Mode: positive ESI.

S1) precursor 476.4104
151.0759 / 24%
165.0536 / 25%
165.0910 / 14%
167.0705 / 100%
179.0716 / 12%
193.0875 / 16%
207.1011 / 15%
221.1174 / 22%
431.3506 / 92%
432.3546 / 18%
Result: Tentative formulas, best first: C30H54NO3+ (score 0.83, explains 82%). If right, neutral C30H53NO3, [M+H]+. Under C30H54NO3+: fragment formulas: 431.3506 C28H47O3+, 221.1174 C13H17O3+, 207.1011 C12H15O3+, 167.0705 C9H11O3+, 165.0910 C10H13O2+, 165.0536 C9H9O3+, 151.0759 C9H11O2+. Mass differences fit C2H7N to 431.3506. Retention time: 10.7 min.

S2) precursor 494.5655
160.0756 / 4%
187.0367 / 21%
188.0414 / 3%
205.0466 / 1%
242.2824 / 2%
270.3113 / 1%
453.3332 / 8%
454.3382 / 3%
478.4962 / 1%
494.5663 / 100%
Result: Ion formula probably C34H72N+. A better scan would help confirm this. Retention time: 10.8 min.

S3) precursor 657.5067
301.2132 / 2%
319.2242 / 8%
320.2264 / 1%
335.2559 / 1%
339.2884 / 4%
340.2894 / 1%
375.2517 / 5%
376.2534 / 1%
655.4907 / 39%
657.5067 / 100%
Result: The ion is C39H70NaO6+. Retention time: 10.8 min.

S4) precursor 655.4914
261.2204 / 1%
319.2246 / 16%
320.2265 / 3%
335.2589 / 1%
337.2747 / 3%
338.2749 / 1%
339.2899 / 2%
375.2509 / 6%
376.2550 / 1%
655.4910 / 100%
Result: Ion C39H68NaO6+, likely [M+Na]+ of C39H68O6; structure open. Confidence 0.77. Retention time: 10.8 min.
Annotated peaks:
- m/z 335.2589 C21H35O3+
- m/z 337.2747 C21H37O3+
- m/z 339.2899 C21H39O3+
- m/z 655.4910 C39H68NaO6+ (precursor)

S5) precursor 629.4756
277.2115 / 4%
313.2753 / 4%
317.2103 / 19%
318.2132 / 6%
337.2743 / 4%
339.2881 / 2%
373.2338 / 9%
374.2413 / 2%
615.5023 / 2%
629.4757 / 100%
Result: Ion formula probably C37H66NaO6+. Retention time: 10.9 min.
Annotated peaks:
- m/z 317.2103 C20H29O3+
- m/z 337.2743 C21H37O3+
- m/z 373.2338 C21H34NaO4+
- m/z 374.2413 C21H35NaO4+•
- m/z 629.4757 C37H66NaO6+ (precursor)

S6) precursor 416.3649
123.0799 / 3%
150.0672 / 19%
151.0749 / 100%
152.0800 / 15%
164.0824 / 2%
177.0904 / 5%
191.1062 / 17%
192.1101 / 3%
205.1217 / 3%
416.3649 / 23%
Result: Tentative formulas, best first: C24H51NO2P+ (score 0.12, explains 86%). Retention time: 10.9 min.

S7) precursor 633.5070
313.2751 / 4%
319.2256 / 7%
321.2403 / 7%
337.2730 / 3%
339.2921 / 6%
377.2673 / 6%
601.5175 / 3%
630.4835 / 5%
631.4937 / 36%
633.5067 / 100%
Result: Ion formula probably C39H69O6+. A better scan would help confirm this. Retention time: 11.0 min.

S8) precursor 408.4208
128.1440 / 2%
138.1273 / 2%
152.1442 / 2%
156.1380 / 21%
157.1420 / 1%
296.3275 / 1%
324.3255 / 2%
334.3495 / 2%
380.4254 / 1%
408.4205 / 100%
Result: Ion C27H54NO+, likely [M+H]+ of C27H53NO; structure open. Confidence 0.81. Retention time: 11.0 min.
Annotated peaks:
- m/z 128.1440 C8H18N+
- m/z 138.1273 C9H16N+
- m/z 156.1380 C9H18NO+
- m/z 324.3255 C21H42NO+ (C6H12 lost)
- m/z 380.4254 C26H54N+ (CO lost)
- m/z 408.4205 C27H54NO+ (precursor)

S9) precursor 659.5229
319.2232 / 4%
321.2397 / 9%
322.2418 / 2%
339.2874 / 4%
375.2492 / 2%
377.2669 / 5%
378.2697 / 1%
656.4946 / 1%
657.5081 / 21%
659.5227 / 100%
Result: The ion is C39H72NaO6+. Retention time: 11.1 min.

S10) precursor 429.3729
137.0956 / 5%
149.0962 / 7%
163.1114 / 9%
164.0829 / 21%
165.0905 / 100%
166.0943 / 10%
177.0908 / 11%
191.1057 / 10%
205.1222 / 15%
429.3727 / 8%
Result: Ion C29H49O2+, likely [M+H]+ of C29H48O2; structure open. Likely class: Prenol lipids. Confidence 0.74. Retention time: 11.2 min.
Structure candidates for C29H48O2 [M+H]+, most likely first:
- C=C(C)CCCC(C)CCCC(C)CCCC1(C)CCc2c(C)c(O)c(C)c(C)c2O1: 30%
- C=C(C)C(CCC(C)CCCC(C)C)CCC1(C)CCc2c(C)c(O)c(C)c(C)c2O1: 3%
- none of these: 67%
Annotated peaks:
- m/z 137.0956 C9H13O+
- m/z 149.0962 C10H13O+
- m/z 163.1114 C11H15O+
- m/z 164.0829 C10H12O2+•
- m/z 165.0905 C10H13O2+
- m/z 177.0908 C11H13O2+
- m/z 191.1057 C12H15O2+
- m/z 205.1222 C13H17O2+
- m/z 429.3727 C29H49O2+ (precursor)

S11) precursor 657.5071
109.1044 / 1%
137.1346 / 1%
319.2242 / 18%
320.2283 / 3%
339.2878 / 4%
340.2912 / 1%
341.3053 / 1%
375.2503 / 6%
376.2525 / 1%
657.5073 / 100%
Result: Ion formula probably C39H70NaO6+. Retention time: 11.2 min.
Annotated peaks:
- m/z 319.2242 C18H32NaO3+
- m/z 341.3053 C21H41O3+
- m/z 657.5073 C39H70NaO6+ (precursor)

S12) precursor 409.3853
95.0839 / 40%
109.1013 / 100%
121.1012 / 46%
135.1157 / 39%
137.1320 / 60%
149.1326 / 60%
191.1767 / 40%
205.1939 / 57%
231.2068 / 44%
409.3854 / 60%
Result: The ion at 205.1939 would be the monomer if this is a proton-bound dimer. Tentative formulas, best first: C30H49+ (score 0.47, explains 51%). Small ions: 149.1326 C11H17+, 137.1320 C10H17+, 135.1157 C10H15+, 121.1012 C9H13+, 109.1013 C8H13+. Retention time: 11.2 min.

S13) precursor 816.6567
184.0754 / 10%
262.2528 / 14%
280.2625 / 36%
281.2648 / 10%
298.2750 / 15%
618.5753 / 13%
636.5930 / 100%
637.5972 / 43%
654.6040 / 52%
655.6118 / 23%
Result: A weak lead: HexCer 40:1;O4, C46H89NO10, [M+H]+. Confidence 0.67. Retention time: 11.4 min.
Annotated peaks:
- m/z 184.0754 C12H10NO+
- m/z 262.2528 C18H32N+
- m/z 280.2625 C18H34NO+
- m/z 298.2750 C18H36NO2+
- m/z 618.5753 C44H74O+•
- m/z 636.5930 C40H78NO4+
- m/z 654.6040 C40H80NO5+

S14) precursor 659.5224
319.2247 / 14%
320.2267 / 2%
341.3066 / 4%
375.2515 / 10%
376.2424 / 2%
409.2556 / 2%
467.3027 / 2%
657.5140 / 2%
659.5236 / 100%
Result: Ion formula probably C39H72NaO6+. Retention time: 11.7 min.
Annotated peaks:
- m/z 375.2515 C21H36NaO4+
- m/z 659.5236 C39H72NaO6+ (precursor)

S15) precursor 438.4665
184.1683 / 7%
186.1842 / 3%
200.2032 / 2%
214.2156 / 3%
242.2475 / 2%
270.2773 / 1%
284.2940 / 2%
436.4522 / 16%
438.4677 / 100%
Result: Ion formula probably C29H60NO+. Retention time: 11.8 min.

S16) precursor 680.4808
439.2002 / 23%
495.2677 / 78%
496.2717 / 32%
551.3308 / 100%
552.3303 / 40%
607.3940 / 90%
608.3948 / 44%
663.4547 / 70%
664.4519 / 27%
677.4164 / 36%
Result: Ion formula probably C42H67NO4P+. Retention time: 11.9 min.

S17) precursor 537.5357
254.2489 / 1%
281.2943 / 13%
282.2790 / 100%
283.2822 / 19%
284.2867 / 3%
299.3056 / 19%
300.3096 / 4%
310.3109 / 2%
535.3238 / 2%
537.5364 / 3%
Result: [M+H]+ of C34H68N2O2; a weak lead is N-[2-(hexadecanoylamino)ethyl]hexadecanamide, CCCCCCCCCCCCCCCC(=O)NCCNC(=O)CCCCCCCCCCCCCCC or something close to it. Likely class: Fatty Acyls. Confidence 0.68. Retention time: 12.0 min.
Structure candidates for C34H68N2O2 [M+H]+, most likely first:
- N-[2-(hexadecanoylamino)ethyl]hexadecanamide, CCCCCCCCCCCCCCCC(=O)NCCNC(=O)CCCCCCCCCCCCCCC: 68%
- none of these: 32%
Annotated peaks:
- m/z 281.2943 C18H37N2+
- m/z 282.2790 C18H36NO+
- m/z 299.3056 C18H39N2O+
- m/z 537.5364 C34H69N2O2+ (precursor)

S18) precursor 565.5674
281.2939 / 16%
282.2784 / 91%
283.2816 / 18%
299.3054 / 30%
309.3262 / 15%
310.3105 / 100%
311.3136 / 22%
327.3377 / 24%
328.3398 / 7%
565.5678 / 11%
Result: [M+H]+ of C36H72N2O2; a weak lead is N-[2-(hexadecanoylamino)ethyl]octadecanamide, CCCCCCCCCCCCCCCCCC(=O)NCCNC(=O)CCCCCCCCCCCCCCC or something close to it. Confidence 0.64. Retention time: 13.1 min.
Structure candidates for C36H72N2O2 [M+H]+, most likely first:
- N-[2-(hexadecanoylamino)ethyl]octadecanamide, CCCCCCCCCCCCCCCCCC(=O)NCCNC(=O)CCCCCCCCCCCCCCC: 64%
- none of these: 36%
Annotated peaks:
- m/z 281.2939 C18H37N2+
- m/z 282.2784 C18H36NO+
- m/z 299.3054 C18H39N2O+
- m/z 309.3262 C20H41N2+
- m/z 310.3105 C20H40NO+
- m/z 327.3377 C20H43N2O+
- m/z 565.5678 C36H73N2O2+ (precursor)

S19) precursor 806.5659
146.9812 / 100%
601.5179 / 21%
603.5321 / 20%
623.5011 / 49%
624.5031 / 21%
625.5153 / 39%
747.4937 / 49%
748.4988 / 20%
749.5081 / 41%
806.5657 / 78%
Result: Ion formula probably C44H82NNaO8P+. Confidence 0.74. Retention time: 13.2 min.
Annotated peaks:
- m/z 146.9812 C2H5NaO4P+
- m/z 747.4937 C41H73NaO8P+ (C3H9N lost)
- m/z 749.5081 C41H75NaO8P+ (C3H7N lost)
- m/z 806.5657 C44H82NNaO8P+ (precursor)

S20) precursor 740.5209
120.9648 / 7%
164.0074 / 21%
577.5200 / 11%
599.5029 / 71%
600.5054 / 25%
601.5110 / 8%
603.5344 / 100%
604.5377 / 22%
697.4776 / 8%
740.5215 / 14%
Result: Ion formula probably C41H75NO8P+. Confidence 0.84. Retention time: 13.2 min.
Annotated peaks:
- m/z 577.5200 C37H69O4+
- m/z 599.5029 C39H67O4+
- m/z 603.5344 C39H71O4+
- m/z 697.4776 C39H70O8P+ (C2H5N lost)
- m/z 740.5215 C41H75NO8P+ (precursor)

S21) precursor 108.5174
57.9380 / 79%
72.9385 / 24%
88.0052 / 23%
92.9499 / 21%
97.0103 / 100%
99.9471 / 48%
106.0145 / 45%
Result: Likely inorganic or metal-containing ion. A better scan would help confirm this. Confidence 0.78. Retention time: 13.2 min.

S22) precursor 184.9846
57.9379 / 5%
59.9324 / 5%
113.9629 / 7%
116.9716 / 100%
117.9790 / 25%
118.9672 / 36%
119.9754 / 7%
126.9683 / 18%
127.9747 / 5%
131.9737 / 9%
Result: Likely inorganic or metal-containing ion. Confidence 0.80. Retention time: 13.2 min.

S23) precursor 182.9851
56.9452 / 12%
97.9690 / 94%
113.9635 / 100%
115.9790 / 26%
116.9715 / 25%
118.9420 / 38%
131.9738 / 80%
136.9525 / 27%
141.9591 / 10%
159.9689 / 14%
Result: Likely inorganic or metal-containing ion. Confidence 0.80. Retention time: 13.4 min.

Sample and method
Source given for the study: food metagenome
Instrument: maXis
Method: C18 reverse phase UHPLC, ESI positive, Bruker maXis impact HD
Material: Brazil_nuts
Food category: food_source_plant
Extract: ethanol-water (19:1)
Setting: solid material, frozen
Study: GFOP - Food - Beverage - Data set 1
MassIVE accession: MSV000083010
